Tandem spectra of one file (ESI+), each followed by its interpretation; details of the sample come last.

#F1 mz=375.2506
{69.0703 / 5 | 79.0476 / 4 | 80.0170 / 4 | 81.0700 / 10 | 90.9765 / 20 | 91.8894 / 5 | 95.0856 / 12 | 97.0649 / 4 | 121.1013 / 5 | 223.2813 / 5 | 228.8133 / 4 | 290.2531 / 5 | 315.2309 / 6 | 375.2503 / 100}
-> Mass differences fit C2H4O2 to 315.2309. Peaks explained: 315.2309 C21H31O2+, 95.0856 C7H11+, 81.0700 C6H9+. Ion formula probably C21H36NaO4+. Eluted at 5.2 min.

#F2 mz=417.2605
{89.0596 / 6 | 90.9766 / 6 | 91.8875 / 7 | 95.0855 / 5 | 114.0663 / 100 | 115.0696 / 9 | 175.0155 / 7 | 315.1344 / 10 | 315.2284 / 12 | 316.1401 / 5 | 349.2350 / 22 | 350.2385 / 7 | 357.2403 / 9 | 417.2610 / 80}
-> The ion is C23H38NaO5+. This scan alone may not settle the call. Eluted at 5.3 min.

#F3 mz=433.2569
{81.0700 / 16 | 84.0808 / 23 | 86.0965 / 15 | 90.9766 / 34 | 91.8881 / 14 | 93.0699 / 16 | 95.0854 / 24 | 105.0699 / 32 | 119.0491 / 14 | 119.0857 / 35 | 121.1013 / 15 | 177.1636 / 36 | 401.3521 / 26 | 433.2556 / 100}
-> Fragments with one fitting formula: 121.1013 C9H13+, 119.0857 C9H11+, 105.0699 C8H9+, 95.0854 C7H11+, 93.0699 C7H9+, 86.0965 C5H12N+, 84.0808 C5H10N+, 81.0700 C6H9+. Often a marker: 86.0965 (leucine or isoleucine immonium), 84.0808 (lysine or pipecolate immonium); isomers are possible. No confident formula. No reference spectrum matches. Eluted at 5.4 min.

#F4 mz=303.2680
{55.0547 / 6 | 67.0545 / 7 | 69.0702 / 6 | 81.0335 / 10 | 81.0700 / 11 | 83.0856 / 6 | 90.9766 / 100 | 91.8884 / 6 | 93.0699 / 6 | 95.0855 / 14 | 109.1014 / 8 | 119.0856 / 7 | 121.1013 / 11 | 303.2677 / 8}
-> Main product ions: 121.1013 C9H13+, 95.0855 C7H11+, 81.0700 C6H9+. The ion is C21H35O+. Much of the strong signal is not assigned to this ion. Eluted at 5.4 min.

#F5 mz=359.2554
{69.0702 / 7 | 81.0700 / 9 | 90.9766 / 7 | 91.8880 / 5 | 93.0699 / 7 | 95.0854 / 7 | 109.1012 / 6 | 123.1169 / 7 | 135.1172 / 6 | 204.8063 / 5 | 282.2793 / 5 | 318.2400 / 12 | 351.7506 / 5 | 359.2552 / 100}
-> Fragments with one fitting formula: 135.1172 C10H15+, 123.1169 C9H15+, 109.1012 C8H13+, 95.0854 C7H11+, 93.0699 C7H9+, 81.0700 C6H9+, 69.0702 C5H9+. No confident formula. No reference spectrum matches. Eluted at 5.4 min.

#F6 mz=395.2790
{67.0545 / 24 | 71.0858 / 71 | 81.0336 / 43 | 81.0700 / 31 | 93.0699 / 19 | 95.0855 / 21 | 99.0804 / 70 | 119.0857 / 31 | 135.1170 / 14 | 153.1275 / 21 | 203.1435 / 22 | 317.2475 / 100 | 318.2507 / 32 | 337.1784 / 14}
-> Ion C23H39O5+, likely [M+H]+ of C23H38O5; structure open. This ion alone may not settle the call. Eluted at 5.6 min.

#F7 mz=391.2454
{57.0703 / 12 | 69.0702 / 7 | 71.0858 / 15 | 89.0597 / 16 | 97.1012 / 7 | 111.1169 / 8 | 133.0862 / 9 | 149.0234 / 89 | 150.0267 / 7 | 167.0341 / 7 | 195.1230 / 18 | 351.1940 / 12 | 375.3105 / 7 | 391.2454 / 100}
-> Ion formula probably C21H36NaO5+. This ion alone may not settle the call. Eluted at 5.8 min.

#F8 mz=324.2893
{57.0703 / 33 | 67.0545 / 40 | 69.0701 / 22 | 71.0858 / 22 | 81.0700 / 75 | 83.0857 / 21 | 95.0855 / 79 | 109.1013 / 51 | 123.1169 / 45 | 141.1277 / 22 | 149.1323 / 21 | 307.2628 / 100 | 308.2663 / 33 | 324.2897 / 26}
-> Mass differences fit NH3 to 307.2628. Ion C20H38NO2+, likely [M+NH4]+ of C20H34O2; structure open. Eluted at 5.9 min.

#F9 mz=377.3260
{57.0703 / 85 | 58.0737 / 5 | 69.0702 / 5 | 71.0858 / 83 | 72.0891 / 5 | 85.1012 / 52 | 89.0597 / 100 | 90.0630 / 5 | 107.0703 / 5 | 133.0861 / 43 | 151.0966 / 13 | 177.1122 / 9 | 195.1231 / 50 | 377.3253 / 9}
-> Assigned ions: 85.1012 C6H13+, 71.0858 C5H11+, 57.0703 C4H9+. [M+H]+ of C21H44O5; a weak lead is 2-[2-[2-(2-tridecoxyethoxy)ethoxy]ethoxy]ethanol, CCCCCCCCCCCCCOCCOCCOCCOCCO or something close to it. Class: Organooxygen compounds. Eluted at 6.0 min.
Structure candidates for C21H44O5 [M+H]+, most likely first: 2-[2-[2-(2-tridecoxyethoxy)ethoxy]ethoxy]ethanol, CCCCCCCCCCCCCOCCOCCOCCOCCO, p=58%; none of these, p=42%

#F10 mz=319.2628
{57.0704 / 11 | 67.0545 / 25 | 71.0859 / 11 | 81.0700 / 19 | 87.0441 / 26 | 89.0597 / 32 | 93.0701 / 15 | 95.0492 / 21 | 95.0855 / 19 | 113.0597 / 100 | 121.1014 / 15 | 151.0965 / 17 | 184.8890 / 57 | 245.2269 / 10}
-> Ion C21H35O2+, likely [M+H]+ of C21H34O2; structure open. Eluted at 6.0 min.

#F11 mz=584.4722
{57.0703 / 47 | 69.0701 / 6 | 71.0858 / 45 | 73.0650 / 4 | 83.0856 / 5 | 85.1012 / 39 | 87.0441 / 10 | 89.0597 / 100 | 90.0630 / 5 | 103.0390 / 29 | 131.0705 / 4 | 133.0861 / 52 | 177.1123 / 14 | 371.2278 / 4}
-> [M+NH4]+ of C30H62O9; a weak lead is CCCCCCCCCCCCCCOCCOCCOCCOCCOCCOCCOCCOCCO or something close to it. Eluted at 6.2 min.
Structure candidates for C30H62O9 [M+NH4]+, most likely first: CCCCCCCCCCCCCCOCCOCCOCCOCCOCCOCCOCCOCCO, p=50%; none of these, p=50%

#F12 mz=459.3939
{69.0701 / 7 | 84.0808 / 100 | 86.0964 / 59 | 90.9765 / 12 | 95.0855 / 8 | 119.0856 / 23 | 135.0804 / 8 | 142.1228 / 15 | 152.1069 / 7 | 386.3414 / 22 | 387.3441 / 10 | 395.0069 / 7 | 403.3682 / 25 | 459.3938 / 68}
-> Ion C29H51N2O2+, likely [M+H]+ of C29H50N2O2; structure open. Eluted at 6.3 min.
Structure candidates for C29H50N2O2 [M+H]+, most likely first: CC12CC(N3CCCCC3)C(O)CC1CCC1C2CCC2(C)C(O)C(N3CCCCC3)CC12, p=8%; CC(CCC(=O)NCCCCCN)C1CCC2C3CCC4CC(=O)CCC4(C)C3CCC12C (in silico), p=5%; none of these, p=87%

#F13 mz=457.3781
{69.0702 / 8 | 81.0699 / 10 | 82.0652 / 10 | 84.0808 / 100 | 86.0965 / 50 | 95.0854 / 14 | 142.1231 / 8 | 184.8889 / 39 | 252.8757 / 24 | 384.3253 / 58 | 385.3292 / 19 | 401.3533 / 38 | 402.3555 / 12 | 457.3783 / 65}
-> Peaks explained: 384.3253 C26H42NO+, 84.0808 C5H10N+. Ion formula probably C29H49N2O2+. Eluted at 6.4 min.

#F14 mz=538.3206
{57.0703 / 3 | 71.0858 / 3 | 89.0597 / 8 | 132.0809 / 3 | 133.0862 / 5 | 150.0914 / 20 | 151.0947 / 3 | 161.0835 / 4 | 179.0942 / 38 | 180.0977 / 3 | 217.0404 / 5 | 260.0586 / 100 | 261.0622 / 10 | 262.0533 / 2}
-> Fragments with one fitting formula: 150.0914 C9H12NO+, 133.0862 C6H13O3+, 89.0597 C4H9O2+. No confident formula. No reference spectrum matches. Eluted at 6.4 min.

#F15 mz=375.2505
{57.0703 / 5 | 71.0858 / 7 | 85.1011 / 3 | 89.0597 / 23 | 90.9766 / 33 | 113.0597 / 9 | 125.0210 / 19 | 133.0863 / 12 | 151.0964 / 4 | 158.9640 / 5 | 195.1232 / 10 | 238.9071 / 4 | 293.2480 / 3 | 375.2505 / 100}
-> Ion formula probably C21H36NaO4+. This ion alone may not settle the call. Eluted at 6.5 min.

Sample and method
Source: Homo sapiens
Instrument: Q Exactive
Sample metadata: material: stool; clinical group: schizophrenia; method: positive mode, Q Exactive
Data set: Schizophrenia and aging study
